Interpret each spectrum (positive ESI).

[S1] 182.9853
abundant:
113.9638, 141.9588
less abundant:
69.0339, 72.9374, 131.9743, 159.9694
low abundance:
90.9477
Likely inorganic or metal-containing ion. (p = 0.80). RT 1.9 min.

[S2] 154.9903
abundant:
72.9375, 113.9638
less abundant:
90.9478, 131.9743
Likely inorganic or metal-containing ion. (p = 0.80). RT 1.8 min.

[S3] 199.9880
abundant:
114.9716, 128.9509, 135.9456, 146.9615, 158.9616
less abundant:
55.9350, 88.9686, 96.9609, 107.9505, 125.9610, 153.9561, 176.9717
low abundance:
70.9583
Likely inorganic or metal-containing ion. (p = 0.80). RT 1.5 min.

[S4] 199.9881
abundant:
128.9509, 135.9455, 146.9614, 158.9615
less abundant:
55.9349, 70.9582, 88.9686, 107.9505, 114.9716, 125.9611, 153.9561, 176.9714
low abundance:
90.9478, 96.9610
Likely inorganic or metal-containing ion. (p = 0.80). RT 1.4 min.

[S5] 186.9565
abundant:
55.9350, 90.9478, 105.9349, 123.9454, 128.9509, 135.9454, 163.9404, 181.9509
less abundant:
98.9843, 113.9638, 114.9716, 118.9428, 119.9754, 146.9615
Likely inorganic or metal-containing ion. (p = 0.80). RT 1.4 min.

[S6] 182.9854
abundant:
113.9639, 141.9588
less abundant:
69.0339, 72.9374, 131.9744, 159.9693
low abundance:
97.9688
Likely inorganic or metal-containing ion. (p = 0.80). RT 1.8 min.

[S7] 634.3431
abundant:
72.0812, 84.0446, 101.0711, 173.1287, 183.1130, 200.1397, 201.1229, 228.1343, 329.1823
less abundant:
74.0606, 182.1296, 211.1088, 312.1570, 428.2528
Formula candidates: C29H49N5NaO9+ (score 0.09, explains 100%). Small ions: 173.1287 C8H17N2O2+, 101.0711 C4H9N2O+, 84.0446 C4H6NO+, 74.0606 C3H8NO+, 72.0812 C4H10N+. Commonly read as 84.0446 (glutamate or glutamine fragment), though other structures fit. RT 1.2 min.

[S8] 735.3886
abundant:
84.0446 [C4H6NO+], 101.0711 [C4H9N2O+], 173.1287 [C8H17N2O2+], 183.1128 [C9H15N2O2+], 201.1235 [C9H17N2O3+], 228.1347 [C10H18N3O3+], 329.1820
less abundant:
72.0812 [C4H10N+], 74.0605 [C3H8NO+], 182.1288 [C9H16N3O+], 189.0877, 200.1398 [C9H18N3O2+], 211.1079 [C10H15N2O3+], 311.1720 [C14H23N4O4+]
C30H55N8O13+; most likely C30H54N8O13 as [M+H]+. No structure assigned. Class: Carboxylic acids and derivatives. (p = 0.85). RT 1.4 min.

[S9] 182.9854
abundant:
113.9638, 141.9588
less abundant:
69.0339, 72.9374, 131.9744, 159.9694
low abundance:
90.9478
Likely inorganic or metal-containing ion. (p = 0.80). RT 1.6 min.

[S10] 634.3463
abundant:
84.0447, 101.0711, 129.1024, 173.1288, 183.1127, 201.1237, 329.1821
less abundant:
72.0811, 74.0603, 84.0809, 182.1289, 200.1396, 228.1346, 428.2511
Small ions: 173.1288 C8H17N2O2+, 129.1024 C6H13N2O+, 101.0711 C4H9N2O+, 84.0809 C5H10N+, 84.0447 C4H6NO+, 74.0603 C3H8NO+, 72.0811 C4H10N+. Commonly read as 84.0447 (glutamate or glutamine fragment), though other structures fit. RT 1.3 min.

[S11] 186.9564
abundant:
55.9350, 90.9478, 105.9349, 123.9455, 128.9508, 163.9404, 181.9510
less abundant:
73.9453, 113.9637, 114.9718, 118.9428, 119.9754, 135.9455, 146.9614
Likely inorganic or metal-containing ion. (p = 0.80). RT 1.8 min.

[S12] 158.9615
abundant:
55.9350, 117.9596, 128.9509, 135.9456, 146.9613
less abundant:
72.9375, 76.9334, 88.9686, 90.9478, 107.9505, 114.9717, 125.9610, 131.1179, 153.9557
Likely inorganic or metal-containing ion. (p = 0.80). RT 1.5 min.

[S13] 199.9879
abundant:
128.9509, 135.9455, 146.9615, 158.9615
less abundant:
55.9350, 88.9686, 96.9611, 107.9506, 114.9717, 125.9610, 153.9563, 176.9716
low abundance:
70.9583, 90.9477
Likely inorganic or metal-containing ion. (p = 0.80). RT 1.9 min.

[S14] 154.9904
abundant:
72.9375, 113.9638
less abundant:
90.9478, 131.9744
Likely inorganic or metal-containing ion. (p = 0.80). RT 1.6 min.

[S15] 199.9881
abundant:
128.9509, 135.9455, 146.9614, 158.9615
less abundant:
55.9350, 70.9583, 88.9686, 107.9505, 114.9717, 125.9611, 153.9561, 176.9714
Likely inorganic or metal-containing ion. (p = 0.80). RT 1.5 min.

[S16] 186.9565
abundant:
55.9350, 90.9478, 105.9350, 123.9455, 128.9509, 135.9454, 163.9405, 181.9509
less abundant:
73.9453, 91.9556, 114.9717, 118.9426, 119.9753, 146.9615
Likely inorganic or metal-containing ion. (p = 0.80). RT 1.9 min.

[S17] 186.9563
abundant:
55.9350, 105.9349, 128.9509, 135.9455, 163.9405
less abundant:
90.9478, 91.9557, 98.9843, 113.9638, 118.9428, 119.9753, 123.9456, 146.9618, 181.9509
Likely inorganic or metal-containing ion. (p = 0.80). RT 1.3 min.

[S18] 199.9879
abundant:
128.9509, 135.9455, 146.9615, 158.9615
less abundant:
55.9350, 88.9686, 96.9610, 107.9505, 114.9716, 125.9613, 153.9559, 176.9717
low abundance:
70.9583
Likely inorganic or metal-containing ion. (p = 0.80). RT 1.7 min.

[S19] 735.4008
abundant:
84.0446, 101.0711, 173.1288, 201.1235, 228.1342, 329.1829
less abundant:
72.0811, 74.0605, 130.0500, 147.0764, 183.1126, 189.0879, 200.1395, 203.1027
Formula candidates: C29H55N10O12+ (score 0.09, explains 93%). Small ions: 173.1288 C8H17N2O2+, 147.0764 C5H11N2O3+, 130.0500 C5H8NO3+, 101.0711 C4H9N2O+, 84.0446 C4H6NO+, 74.0605 C3H8NO+, 72.0811 C4H10N+. Commonly read as 84.0446 (glutamate or glutamine fragment), though other structures fit. RT 1.5 min.

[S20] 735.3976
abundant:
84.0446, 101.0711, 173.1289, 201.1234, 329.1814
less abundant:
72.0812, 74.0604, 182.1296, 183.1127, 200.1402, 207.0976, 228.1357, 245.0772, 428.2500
Small ions: 173.1289 C8H17N2O2+, 101.0711 C4H9N2O+, 84.0446 C4H6NO+, 74.0604 C3H8NO+, 72.0812 C4H10N+. Commonly read as 84.0446 (glutamate or glutamine fragment), though other structures fit. RT 1.5 min.

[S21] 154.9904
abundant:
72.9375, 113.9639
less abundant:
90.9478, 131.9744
Likely inorganic or metal-containing ion. (p = 0.80). RT 1.7 min.

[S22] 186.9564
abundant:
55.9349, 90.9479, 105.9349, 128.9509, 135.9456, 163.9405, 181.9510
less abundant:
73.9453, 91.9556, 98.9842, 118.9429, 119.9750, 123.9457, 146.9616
Likely inorganic or metal-containing ion. (p = 0.80). RT 1.5 min.

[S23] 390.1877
abundant:
84.0446 [C4H6NO+], 86.0966 [C5H12N+], 132.1021 [C6H14NO2+], 241.0823 [C10H13N2O5+]
less abundant:
102.0551 [C4H8NO2+], 129.0663 [C5H9N2O2+], 167.0813 [C8H11N2O2+], 195.0764 [C9H11N2O3+], 197.1287 [C10H17N2O2+], 213.0872 [C9H13N2O4+], 231.0982 [C9H15N2O5+], 243.1344 [C11H19N2O4+], 259.0927 [C10H15N2O6+]
low abundance:
130.0504 [C5H8NO3+]
[M+H]+ of C16H27N3O8; a weak lead is Glu-Glu-Leu, CC(C)CC(NC(=O)C(CCC(=O)O)NC(=O)C(N)CCC(=O)O)C(=O)O or something close to it. Class: Polypeptides. (p = 0.52). RT 1.5 min.
Structure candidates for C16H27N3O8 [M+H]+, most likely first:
  Glu-Glu-Leu, CC(C)CC(NC(=O)C(CCC(=O)O)NC(=O)C(N)CCC(=O)O)C(=O)O, p=0.34
  Glu-Glu-Ile, CCC(C)C(NC(=O)C(CCC(=O)O)NC(=O)C(N)CCC(=O)O)C(=O)O, p=0.10
  none of these, p=0.56

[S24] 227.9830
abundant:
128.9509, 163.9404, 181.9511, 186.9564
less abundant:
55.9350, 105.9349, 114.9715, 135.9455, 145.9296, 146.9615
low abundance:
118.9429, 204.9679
Likely inorganic or metal-containing ion. (p = 0.80). RT 1.8 min.

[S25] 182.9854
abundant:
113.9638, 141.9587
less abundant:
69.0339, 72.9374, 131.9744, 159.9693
Likely inorganic or metal-containing ion. (p = 0.80). RT 1.7 min.

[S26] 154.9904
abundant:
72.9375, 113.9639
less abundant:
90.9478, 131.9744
Likely inorganic or metal-containing ion. (p = 0.80). RT 1.6 min.

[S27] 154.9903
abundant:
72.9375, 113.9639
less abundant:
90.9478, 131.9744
Likely inorganic or metal-containing ion. (p = 0.80). RT 1.4 min.

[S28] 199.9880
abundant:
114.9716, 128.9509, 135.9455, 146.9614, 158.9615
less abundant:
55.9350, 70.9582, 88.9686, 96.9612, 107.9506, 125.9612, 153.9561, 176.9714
Likely inorganic or metal-containing ion. (p = 0.80). RT 1.6 min.

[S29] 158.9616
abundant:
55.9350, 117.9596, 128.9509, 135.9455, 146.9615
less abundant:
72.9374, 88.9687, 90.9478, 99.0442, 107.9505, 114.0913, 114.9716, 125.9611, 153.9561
Likely inorganic or metal-containing ion. (p = 0.80). RT 1.9 min.

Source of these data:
Instrument: Q Exactive
Method: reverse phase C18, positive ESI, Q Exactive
Extract: methanol-water 1:1
Material: Cheese
Project: Burger ingredients common human diet
MassIVE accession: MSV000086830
